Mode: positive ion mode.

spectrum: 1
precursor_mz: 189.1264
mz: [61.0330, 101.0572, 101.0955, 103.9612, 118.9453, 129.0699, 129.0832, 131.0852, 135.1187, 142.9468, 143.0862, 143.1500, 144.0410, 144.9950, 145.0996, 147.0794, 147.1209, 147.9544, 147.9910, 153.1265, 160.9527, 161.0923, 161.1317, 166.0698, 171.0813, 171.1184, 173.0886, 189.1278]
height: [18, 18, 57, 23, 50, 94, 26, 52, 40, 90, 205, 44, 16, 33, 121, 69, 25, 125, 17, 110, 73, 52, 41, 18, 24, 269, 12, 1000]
ann: [null, null, "C6H13O+ (loss of C7H4)", null, null, "C10H9+ (loss of C3H8O)", null, "C10H11+ (loss of C3H6O)", "C10H15+ (loss of C3H2O)", null, "C11H11+ (loss of C2H6O)", null, null, null, null, "C10H11O+ (loss of C3H6)", null, null, null, null, null, null, "C12H17+ (loss of CO)", null, null, "C13H15+ (loss of H2O)", null, "precursor"]
Result: Ion C13H17O+, likely [M+H]+ of C13H16O; structure open. Confidence 0.86. It comes off at 946 s.

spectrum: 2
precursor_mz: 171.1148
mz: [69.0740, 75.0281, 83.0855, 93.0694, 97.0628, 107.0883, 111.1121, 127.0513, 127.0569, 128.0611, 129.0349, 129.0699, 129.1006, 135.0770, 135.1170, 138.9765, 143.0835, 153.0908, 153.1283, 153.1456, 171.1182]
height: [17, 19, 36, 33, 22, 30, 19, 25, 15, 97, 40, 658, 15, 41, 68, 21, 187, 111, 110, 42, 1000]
ann: [null, null, "C6H11+ (loss of C7H4)", "C7H9+ (loss of C6H6)", null, null, null, null, null, null, null, "C10H9+ (loss of C3H6)", null, null, null, null, null, null, null, null, "precursor"]
Result: Ion formula probably C13H15+. The call may need more than this one scan. Confidence 0.65. It comes off at 948 s.

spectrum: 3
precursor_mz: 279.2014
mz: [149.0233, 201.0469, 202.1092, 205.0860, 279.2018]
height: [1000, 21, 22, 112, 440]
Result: The ion is C14H28N2NaO2+. Another ion of the same compound would help confirm this. It comes off at 948 s.

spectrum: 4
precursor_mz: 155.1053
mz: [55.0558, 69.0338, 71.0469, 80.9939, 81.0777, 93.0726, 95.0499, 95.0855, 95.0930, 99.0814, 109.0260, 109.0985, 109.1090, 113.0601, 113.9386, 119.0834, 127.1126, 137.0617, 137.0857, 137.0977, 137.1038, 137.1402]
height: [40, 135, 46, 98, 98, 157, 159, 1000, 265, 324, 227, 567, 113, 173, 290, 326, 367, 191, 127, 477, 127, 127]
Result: Losses from the precursor: CO to 127.1126, C3H6 to 113.0601, C2H4O2 to 95.0855. Formula: undetermined. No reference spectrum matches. It comes off at 951 s.

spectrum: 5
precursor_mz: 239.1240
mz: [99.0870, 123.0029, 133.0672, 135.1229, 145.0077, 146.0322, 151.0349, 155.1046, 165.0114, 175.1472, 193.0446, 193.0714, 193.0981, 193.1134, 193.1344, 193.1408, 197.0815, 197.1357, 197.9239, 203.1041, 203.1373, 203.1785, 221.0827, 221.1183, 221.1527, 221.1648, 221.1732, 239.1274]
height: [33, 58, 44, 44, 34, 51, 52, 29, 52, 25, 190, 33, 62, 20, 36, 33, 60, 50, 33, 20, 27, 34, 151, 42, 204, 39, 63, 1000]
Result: The ion is C11H20NaO4+. Another ion of the same compound would help confirm this. It comes off at 951 s.

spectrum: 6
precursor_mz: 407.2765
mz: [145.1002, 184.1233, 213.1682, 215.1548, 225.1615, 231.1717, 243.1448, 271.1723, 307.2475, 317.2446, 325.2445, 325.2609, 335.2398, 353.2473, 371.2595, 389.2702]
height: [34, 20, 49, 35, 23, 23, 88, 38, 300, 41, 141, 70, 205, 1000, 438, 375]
ann: [null, null, null, null, null, null, null, null, "C16H35O5+ (loss of C8H4)", null, null, null, "C24H31O+ (loss of H8O4)", "C24H33O2+ (loss of 3 H2O)", "C24H35O3+ (loss of 2 H2O)", "C24H37O4+ (loss of H2O)"]
Result: Tentatively 3-alpha-7-beta-12-keto, CC(CCC(=O)O)C1CCC2C3C(O)CC4CC(O)CCC4(C)C3CC(=O)C12C (C24H38O5, [M+H]+). Likely class: Steroids and steroid derivatives. Confidence 0.52. It comes off at 951 s.
Structure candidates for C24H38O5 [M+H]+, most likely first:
3-alpha-7-beta-12-keto, CC(CCC(=O)O)C1CCC2C3C(O)CC4CC(O)CCC4(C)C3CC(=O)C12C, p=52%
3alpha,12beta-Dihydroxy-11-oxo-5beta-cholan-24-oic Acid, CC(CCC(=O)O)C1CCC2C3CCC4CC(O)CCC4(C)C3C(=O)C(O)C12C, p=4%
3alpha,9alpha-Dihydroxy-11-oxo-5beta-cholan-24-oic Acid, CC(CCC(=O)O)C1CCC2C3CCC4CC(O)CCC4(C)C3(O)C(=O)CC12C, p=3%
CC(CCC(=O)O)C1CCC2C3C(O)C(=O)C4CC(O)CCC4(C)C3CCC12C, p=3%
other, p=38%

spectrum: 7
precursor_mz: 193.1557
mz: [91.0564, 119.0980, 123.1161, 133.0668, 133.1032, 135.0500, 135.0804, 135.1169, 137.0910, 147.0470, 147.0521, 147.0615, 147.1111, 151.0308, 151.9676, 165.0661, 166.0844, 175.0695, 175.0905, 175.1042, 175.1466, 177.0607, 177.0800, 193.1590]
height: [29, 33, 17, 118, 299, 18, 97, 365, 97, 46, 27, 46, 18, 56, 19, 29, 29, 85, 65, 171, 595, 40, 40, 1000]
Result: The ion is C13H21O+. This scan alone may not settle the call. It comes off at 954 s.

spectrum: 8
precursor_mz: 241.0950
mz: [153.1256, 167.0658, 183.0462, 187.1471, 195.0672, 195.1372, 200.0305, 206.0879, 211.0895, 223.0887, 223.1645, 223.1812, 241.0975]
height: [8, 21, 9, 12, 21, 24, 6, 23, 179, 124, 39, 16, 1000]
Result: Tentative formulas, best first: C14H13N2O2+ (49% of fragment height). If right, neutral C14H12N2O2, [M+H]+. Under C14H13N2O2+: peaks explained: 223.0887 C14H11N2O+, 211.0895 C13H11N2O+, 183.0462 C12H7O2+. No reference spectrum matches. It comes off at 954 s.

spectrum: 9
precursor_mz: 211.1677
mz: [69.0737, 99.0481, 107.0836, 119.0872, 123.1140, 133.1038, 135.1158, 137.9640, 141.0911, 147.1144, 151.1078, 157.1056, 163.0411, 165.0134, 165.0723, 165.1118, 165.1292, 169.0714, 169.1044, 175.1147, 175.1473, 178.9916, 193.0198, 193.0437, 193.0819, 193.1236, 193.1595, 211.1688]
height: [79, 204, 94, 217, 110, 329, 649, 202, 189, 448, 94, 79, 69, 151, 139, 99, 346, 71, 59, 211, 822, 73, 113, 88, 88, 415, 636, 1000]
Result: The ion is C13H23O2+. It comes off at 955 s.

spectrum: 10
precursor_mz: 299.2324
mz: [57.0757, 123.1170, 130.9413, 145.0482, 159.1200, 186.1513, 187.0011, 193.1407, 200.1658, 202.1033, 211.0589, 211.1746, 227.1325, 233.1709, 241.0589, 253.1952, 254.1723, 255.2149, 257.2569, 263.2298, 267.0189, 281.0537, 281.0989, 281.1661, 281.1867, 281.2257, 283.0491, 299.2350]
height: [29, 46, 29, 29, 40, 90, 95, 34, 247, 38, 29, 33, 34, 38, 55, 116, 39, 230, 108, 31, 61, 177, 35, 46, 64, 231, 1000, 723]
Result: Losses from the precursor: H2O to 281.2257, C2H6O to 253.1952. Formula: undetermined. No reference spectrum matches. It comes off at 956 s.

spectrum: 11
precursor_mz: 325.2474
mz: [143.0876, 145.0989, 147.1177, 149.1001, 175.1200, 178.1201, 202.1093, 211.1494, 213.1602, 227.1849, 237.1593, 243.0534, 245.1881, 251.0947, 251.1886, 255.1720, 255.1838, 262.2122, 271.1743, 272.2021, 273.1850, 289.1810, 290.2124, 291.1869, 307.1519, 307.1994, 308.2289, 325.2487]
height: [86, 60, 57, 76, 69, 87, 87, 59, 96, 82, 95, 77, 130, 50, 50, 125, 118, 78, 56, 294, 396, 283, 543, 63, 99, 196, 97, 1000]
ann: ["C11H11+ (loss of C7H22N2O3)", "C6H13N2O2+ (loss of C12H20O)", "C11H15+ (loss of C7H18N2O3)", null, null, null, null, "C16H19+ (loss of C2H14N2O3)", "C11H21N2O2+ (loss of C7H12O)", null, "C13H21N2O2+ (loss of C5H12O)", null, "C12H25N2O3+ (loss of C6H8)", null, null, "C13H23N2O3+ (loss of C5H10)", null, null, null, "C18H26NO+ (loss of 2 H2O + NH3)", null, null, "C18H28NO2+ (loss of H2O + NH3)", null, null, null, null, "precursor"]
Result: Ion formula probably C18H33N2O3+. Confidence 0.66. It comes off at 956 s.

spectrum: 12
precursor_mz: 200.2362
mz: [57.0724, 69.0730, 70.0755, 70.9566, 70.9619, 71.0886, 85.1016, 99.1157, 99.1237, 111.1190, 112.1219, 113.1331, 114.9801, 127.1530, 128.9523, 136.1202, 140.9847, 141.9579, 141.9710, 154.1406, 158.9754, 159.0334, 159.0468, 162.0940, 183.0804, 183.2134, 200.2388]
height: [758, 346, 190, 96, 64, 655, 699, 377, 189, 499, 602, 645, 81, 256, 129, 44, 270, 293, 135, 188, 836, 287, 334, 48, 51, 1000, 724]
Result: The ion is C13H30N+. It comes off at 957 s.

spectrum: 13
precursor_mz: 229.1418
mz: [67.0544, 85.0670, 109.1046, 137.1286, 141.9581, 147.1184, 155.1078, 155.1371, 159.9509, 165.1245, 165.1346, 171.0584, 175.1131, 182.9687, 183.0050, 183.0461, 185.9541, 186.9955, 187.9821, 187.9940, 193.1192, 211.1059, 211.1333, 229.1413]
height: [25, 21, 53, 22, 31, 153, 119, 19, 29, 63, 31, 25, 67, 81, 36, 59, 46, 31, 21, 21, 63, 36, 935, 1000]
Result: Losses from the precursor: H2O to 211.1333. Tentative formulas, best first: C12H21O4+ (41% of fragment height). If right, neutral C12H20O4, [M+H]+. Under C12H21O4+: fragment formulas: 211.1333 C12H19O3+, 175.1131 C12H15O+, 155.1078 C9H15O2+, 147.1184 C11H15+. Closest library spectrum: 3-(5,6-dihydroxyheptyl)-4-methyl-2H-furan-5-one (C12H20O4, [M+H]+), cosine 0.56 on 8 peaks; too weak to name it. It comes off at 957 s.

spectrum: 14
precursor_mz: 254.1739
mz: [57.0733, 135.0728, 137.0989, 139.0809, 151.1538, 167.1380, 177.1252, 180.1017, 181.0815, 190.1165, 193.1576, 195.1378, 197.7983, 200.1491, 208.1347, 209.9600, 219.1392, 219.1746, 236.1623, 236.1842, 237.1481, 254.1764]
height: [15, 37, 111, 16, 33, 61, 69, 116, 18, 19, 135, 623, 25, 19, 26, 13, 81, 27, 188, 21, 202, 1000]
ann: [null, null, null, null, null, null, null, "C10H14NO2+ (loss of C4H10O)", null, null, "C13H21O+ (loss of CH3NO2)", "C12H19O2+ (loss of C2H5NO)", null, null, "C12H18NO2+ (loss of C2H6O)", null, "C14H19O2+ (loss of H2O + NH3)", null, null, null, "C14H21O3+ (loss of NH3)", "precursor"]
Result: Ion C14H24NO3+, likely [M+H]+ of C14H23NO3; structure open. This scan alone may not settle the call. Confidence 0.73. It comes off at 957 s.

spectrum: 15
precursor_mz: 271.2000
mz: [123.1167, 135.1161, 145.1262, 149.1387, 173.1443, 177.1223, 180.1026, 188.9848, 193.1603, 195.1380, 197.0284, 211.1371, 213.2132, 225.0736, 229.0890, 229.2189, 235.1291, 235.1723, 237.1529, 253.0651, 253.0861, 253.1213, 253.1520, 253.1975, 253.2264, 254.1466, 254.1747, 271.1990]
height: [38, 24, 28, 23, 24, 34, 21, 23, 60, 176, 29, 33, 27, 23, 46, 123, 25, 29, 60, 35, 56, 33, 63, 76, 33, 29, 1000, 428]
ann: [null, null, null, null, null, null, null, null, "C13H21O+ (loss of CH6N2O2)", "C12H19O2+ (loss of C2H8N2O)", null, null, null, null, null, null, null, null, null, null, null, null, null, null, null, null, "C14H24NO3+ (loss of NH3)", null]
Result: Ion C14H27N2O3+, likely [M+H]+ of C14H26N2O3; structure open. This scan alone may not settle the call. Confidence 0.75. It comes off at 957 s.

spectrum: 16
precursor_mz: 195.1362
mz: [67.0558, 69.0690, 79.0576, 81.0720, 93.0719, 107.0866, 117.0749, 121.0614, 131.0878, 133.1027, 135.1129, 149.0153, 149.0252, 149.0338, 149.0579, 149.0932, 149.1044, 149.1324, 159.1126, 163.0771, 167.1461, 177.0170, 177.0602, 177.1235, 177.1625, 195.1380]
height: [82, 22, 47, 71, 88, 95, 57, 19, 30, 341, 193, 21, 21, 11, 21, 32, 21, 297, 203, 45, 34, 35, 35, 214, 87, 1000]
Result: The ion is C12H19O2+. This scan alone may not settle the call. It comes off at 958 s.

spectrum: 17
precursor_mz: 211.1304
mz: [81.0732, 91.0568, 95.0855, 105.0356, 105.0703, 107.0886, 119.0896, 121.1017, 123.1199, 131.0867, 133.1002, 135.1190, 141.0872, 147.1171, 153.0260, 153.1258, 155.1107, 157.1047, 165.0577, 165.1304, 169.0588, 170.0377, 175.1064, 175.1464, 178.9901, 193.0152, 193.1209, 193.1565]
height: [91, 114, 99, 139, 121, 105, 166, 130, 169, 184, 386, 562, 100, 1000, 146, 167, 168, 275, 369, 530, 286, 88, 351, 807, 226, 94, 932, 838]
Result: The ion is C12H19O3+. This scan alone may not settle the call. It comes off at 958 s.

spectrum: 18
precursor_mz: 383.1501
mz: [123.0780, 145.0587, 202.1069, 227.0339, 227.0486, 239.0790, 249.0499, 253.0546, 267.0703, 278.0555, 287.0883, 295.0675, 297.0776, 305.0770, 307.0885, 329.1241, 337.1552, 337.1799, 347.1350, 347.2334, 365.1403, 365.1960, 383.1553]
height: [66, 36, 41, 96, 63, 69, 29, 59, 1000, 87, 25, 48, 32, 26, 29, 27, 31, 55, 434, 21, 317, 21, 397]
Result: Losses from the precursor: H2O to 365.1403, 2 H2O to 347.1350. Formula: undetermined. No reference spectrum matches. It comes off at 959 s.

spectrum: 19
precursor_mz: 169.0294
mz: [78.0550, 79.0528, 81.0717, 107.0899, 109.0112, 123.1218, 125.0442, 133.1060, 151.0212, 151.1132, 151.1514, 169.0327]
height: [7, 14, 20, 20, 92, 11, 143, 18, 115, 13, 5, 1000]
ann: [null, "C6H7+ (loss of C2H2O2S)", "C6H9+ (loss of C2O2S)", null, "C6H5S+ (loss of C2H4O2)", null, null, null, "C8H7OS+ (loss of H2O)", null, null, "precursor"]
Result: Ion C8H9O2S+, likely [M+H]+ of C8H8O2S; structure open. Confidence 0.97. It comes off at 961 s.
Structure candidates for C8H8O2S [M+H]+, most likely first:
4-methylsulfanylbenzoic acid, CSc1ccc(C(=O)O)cc1, p=10%
5,6-dihydro-4H-cyclopenta[b]thiophene-2-carboxylic acid, O=C(O)c1cc2c(s1)CCC2, p=5%
other, p=85%

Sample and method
Acquired on: TripleTOF 5600
Preparation in this study: Cell-free supernatant lyophilized, extracted with cold acetone, resuspended in water:acetonitrile 95:5. Phenyl-Hexyl nanoLC, TripleTOF 5600+ ESI positive, data-dependent acquisition.
Sample metadata: material: culture medium; method: TripleTOF 5600+ positive, Phenyl-Hexyl nanoLC; run type: medium control; treatment: 1 M NaCl (optimal)
Dataset: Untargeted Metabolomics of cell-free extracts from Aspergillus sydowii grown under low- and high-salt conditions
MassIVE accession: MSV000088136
